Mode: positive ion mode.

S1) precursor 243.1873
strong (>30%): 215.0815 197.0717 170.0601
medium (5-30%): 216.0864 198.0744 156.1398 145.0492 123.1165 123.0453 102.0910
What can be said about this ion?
By mass alone: 123.1165 C9H15+. Formula: undetermined. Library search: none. Retention time: 34 s.

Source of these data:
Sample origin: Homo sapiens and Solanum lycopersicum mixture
Mass spectrometer: maXis
Material: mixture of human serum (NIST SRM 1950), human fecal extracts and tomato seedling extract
Extract: 70/30 methanol/water, SPE Oasis HLB
Serum percent: 0
Project: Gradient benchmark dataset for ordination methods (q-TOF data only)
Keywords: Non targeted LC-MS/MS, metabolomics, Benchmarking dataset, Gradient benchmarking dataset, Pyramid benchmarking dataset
